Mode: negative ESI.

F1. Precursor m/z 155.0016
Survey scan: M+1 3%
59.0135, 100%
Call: Best ion formula, uncertain: C3H7O5S-. This spectrum alone may not be enough to confirm it. (p = 0.78). Observed at 1217 s. Energy setting: 35.
Assigned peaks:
  59.0135 C2H3O2- (loss of CH4O3S)
Candidates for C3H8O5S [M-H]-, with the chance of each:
  LLQ, O=S(=O)(O)CC(O)CO (45%)
  2,2-dihydroxypropane-1-sulfonic acid, CC(O)(O)CS(=O)(=O)O (3%)
  not listed (52%)

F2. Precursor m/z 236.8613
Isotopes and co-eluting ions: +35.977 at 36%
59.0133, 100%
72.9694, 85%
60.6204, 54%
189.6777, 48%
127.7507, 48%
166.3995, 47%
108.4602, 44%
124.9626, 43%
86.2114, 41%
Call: Likely inorganic or metal-containing ion. This scan alone may not settle the call. (p = 0.78). Observed at 1220 s. Energy setting: 35.

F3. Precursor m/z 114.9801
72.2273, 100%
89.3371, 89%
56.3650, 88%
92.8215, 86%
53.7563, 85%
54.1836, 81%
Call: Best ion formula, uncertain: CH4ClO4-. This ion alone may not settle the call. Some main peaks are unassigned, so the spectrum may be mixed. The spectrum may be mixed. Observed at 1223 s. Energy setting: 35.

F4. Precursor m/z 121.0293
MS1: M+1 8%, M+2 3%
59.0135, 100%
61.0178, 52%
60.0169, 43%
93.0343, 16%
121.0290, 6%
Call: Likely formula C7H6O2 ([M-H]-, ion C7H5O2-). Observed at 1212 s. Energy setting: 35.

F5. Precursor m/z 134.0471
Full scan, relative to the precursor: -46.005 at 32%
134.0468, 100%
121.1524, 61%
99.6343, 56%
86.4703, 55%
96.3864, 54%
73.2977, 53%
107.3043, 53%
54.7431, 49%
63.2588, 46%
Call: Composition C5H4N5-; not identified further. This scan alone may not settle the call. Some main peaks are unassigned, so the spectrum may be mixed. Observed at 1221 s. Energy setting: 35.

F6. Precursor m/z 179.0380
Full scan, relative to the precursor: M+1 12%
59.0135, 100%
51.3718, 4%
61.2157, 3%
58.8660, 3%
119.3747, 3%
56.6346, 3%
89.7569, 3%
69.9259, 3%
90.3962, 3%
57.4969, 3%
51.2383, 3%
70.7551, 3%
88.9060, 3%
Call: Likely formula C6H12O4S ([M-H]-, ion C6H11O4S-). This scan alone may not settle the call. (p = 0.84). Observed at 1221 s. Energy setting: 35.
Assigned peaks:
  59.0135 C2H3O2-

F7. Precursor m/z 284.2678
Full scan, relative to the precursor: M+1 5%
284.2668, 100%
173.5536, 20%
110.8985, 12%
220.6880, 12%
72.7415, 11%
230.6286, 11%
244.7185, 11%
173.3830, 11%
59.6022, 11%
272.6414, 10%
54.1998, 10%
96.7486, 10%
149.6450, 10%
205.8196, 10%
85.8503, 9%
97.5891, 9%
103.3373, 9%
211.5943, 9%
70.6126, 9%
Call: Composition C18H35O2-; not identified further. What was isolated is the M+1 isotope of that ion. Observed at 1214 s. Energy setting: 35.

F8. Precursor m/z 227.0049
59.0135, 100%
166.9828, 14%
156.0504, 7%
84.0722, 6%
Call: Best ion formula, uncertain: C6H11O5S2-. This scan alone may not settle the call. (p = 0.71) The spectrum may be mixed. Observed at 1220 s. Energy setting: 35.
Assigned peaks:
  166.9828 C4H7O3S2- (loss of C2H4O2)
  59.0135 C2H3O2-

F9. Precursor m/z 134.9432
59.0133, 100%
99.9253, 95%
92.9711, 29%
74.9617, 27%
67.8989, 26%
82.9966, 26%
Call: Likely inorganic or metal-containing ion. (p = 0.65) The spectrum may be mixed. Observed at 1212 s. Energy setting: 35.

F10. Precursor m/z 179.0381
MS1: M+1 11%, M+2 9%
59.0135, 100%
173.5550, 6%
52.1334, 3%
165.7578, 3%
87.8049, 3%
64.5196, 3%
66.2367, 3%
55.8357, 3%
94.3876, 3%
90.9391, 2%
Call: Likely formula C6H12O4S ([M-H]-, ion C6H11O4S-). This scan alone may not settle the call. (p = 0.80). Observed at 1210 s. Energy setting: 35.
Assigned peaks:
  59.0135 C2H3O2-

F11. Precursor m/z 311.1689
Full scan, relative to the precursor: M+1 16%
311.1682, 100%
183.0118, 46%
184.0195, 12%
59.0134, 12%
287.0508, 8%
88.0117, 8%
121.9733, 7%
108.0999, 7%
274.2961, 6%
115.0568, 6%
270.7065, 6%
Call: Best ion formula, uncertain: C17H27O3S-. This scan alone may not settle the call. (p = 0.85). Observed at 1214 s. Energy setting: 35.
Assigned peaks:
  311.1682 C17H27O3S- (precursor)
  184.0195 C8H8O3S-•
  183.0118 C8H7O3S-
  59.0134 C2H3O2-
Candidates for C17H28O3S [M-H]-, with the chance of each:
  4-undecan-3-ylbenzenesulfonic acid, CCCCCCCCC(CC)c1ccc(S(=O)(=O)O)cc1 (13%)
  4-undecylbenzenesulfonic acid, CCCCCCCCCCCc1ccc(S(=O)(=O)O)cc1 (7%)
  C11-LAS, CCCCCCC(CCCC)c1ccc(S(=O)(=O)O)cc1 (3%)
  4-undecan-2-ylbenzenesulfonic acid, CCCCCCCCCC(C)c1ccc(S(=O)(=O)O)cc1 (3%)
  not listed (74%)

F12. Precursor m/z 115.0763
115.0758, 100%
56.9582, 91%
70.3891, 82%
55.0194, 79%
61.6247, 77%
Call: Best ion formula, uncertain: C6H11O2-. This scan alone may not settle the call. Some main peaks are unassigned, so the spectrum may be mixed. The spectrum may be mixed. Observed at 1220 s. Energy setting: 35.

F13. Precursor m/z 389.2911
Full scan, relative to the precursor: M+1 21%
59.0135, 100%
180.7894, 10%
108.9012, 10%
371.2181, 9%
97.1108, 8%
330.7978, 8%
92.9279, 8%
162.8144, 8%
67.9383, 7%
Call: Composition C21H41O6-; not identified further. This scan alone may not settle the call. (p = 0.94). Observed at 1211 s. Energy setting: 35.
Assigned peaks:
  59.0135 C2H3O2-

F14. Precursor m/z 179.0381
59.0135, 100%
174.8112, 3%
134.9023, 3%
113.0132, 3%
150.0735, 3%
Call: Likely formula C6H12O4S ([M-H]-, ion C6H11O4S-). This scan alone may not settle the call. (p = 0.84). Observed at 1215 s. Energy setting: 35.
Assigned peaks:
  59.0135 C2H3O2-

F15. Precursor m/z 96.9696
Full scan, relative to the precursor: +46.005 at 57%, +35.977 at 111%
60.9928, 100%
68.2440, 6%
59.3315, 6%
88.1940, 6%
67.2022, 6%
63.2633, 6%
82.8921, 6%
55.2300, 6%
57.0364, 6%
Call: Best ion formula, uncertain: CH2ClO3-. This scan alone may not settle the call. (p = 0.86). Observed at 1222 s. Energy setting: 35.
Assigned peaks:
  60.9928 CHO3- (loss of HCl)

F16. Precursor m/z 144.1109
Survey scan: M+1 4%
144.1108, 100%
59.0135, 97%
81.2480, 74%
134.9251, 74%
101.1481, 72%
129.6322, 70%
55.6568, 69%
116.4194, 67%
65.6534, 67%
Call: Best ion formula, uncertain: C8H15O2-. What was isolated is the M+1 isotope of that ion. Observed at 1212 s. Energy setting: 35.

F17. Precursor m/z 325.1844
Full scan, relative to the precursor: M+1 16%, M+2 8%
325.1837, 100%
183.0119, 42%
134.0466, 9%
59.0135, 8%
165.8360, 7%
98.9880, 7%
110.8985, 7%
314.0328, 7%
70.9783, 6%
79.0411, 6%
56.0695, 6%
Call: Best ion formula, uncertain: C18H29O3S-. This scan alone may not settle the call. Observed at 1212 s. Energy setting: 35.

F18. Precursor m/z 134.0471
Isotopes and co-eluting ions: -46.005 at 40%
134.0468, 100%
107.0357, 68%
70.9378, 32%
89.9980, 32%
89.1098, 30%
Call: Composition C5H4N5-; not identified further. This scan alone may not settle the call. Observed at 1216 s. Energy setting: 35.

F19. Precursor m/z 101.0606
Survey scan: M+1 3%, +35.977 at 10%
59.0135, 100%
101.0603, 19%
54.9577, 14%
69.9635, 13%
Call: Likely formula C5H10O2 ([M-H]-, ion C5H9O2-). This scan alone may not settle the call. (p = 0.74). Observed at 1219 s. Energy setting: 35.
Assigned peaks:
  101.0603 C5H9O2- (precursor)
  59.0135 C2H3O2- (loss of C3H6)

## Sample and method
Organism: Vibrio cholerae
MS platform: Thermo Fusion Orbitrap
Study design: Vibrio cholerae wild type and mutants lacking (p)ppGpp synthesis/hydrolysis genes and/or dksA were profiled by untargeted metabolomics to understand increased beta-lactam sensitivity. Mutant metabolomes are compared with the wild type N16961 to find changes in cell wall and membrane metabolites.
Strain: N16961 background
Material: bacterial cells
Method: hilic neg
Sample: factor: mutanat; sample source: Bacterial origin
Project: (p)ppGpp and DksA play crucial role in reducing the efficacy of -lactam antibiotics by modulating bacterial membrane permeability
